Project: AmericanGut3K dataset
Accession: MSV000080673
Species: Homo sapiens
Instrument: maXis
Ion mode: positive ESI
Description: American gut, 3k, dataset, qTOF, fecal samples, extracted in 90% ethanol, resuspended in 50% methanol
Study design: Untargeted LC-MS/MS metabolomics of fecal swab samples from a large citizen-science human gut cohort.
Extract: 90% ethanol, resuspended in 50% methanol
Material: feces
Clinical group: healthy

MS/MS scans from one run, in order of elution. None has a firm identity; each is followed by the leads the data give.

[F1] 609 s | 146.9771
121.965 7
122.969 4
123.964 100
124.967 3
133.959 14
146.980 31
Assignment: Reads as inorganic or metal-containing ion. Estimated probability 0.80.

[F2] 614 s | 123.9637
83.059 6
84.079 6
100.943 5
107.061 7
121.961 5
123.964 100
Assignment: Reads as inorganic or metal-containing ion. This scan alone may not settle the call. Estimated probability 0.64.

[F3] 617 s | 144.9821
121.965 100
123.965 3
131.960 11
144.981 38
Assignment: Reads as inorganic or metal-containing ion. Estimated probability 0.80.

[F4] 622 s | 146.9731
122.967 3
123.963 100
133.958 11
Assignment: Reads as inorganic or metal-containing ion. Estimated probability 0.80.

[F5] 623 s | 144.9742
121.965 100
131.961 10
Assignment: Reads as inorganic or metal-containing ion. Estimated probability 0.80.

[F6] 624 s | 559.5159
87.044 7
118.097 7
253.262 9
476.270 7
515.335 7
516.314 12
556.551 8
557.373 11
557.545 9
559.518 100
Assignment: Tentative composition C34H68N2NaO2+. This ion alone may not settle the call.

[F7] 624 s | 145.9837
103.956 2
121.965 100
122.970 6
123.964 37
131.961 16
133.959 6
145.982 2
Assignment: Reads as inorganic or metal-containing ion. Estimated probability 0.80.

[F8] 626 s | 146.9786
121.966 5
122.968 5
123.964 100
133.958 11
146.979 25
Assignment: Reads as inorganic or metal-containing ion. Estimated probability 0.80.

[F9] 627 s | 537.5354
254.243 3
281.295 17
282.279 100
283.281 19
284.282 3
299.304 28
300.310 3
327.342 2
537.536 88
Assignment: [M+H]+ of C34H68N2O2; a weak lead is N-[2-(hexadecanoylamino)ethyl]hexadecanamide, CCCCCCCCCCCCCCCC(=O)NCCNC(=O)CCCCCCCCCCCCCCC or something close to it. Class: Fatty Acyls. Estimated probability 0.68.
Candidates for C34H68N2O2 [M+H]+, with the chance of each: N-[2-(hexadecanoylamino)ethyl]hexadecanamide, CCCCCCCCCCCCCCCC(=O)NCCNC(=O)CCCCCCCCCCCCCCC (0.68); something else (0.32)
Peaks: m/z 537.536 C34H69N2O2+ precursor; m/z 299.304 C18H39N2O+; m/z 282.279 C18H36NO+; m/z 281.295 C18H37N2+

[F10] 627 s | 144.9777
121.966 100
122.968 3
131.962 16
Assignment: Reads as inorganic or metal-containing ion. This scan alone may not settle the call. Estimated probability 0.53.

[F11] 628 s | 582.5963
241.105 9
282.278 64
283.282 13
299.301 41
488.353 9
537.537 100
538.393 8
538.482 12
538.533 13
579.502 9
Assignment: [M+NH4]+ of C36H72N2O2; a weak lead is N-[2-(hexadecanoylamino)ethyl]octadecanamide, CCCCCCCCCCCCCCCCCC(=O)NCCNC(=O)CCCCCCCCCCCCCCC or something close to it. This scan alone may not settle the call. Estimated probability 0.50.
Candidates for C36H72N2O2 [M+NH4]+, with the chance of each: N-[2-(hexadecanoylamino)ethyl]octadecanamide, CCCCCCCCCCCCCCCCCC(=O)NCCNC(=O)CCCCCCCCCCCCCCC (0.50); something else (0.50)
Peaks: m/z 537.537 C34H69N2O2+; m/z 282.278 C18H36NO+

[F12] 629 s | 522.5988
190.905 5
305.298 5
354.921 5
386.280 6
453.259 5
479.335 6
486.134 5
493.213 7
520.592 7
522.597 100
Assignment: Tentative composition C36H76N+. This scan alone may not settle the call.

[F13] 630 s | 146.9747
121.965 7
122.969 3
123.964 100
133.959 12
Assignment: Reads as inorganic or metal-containing ion. Estimated probability 0.80.
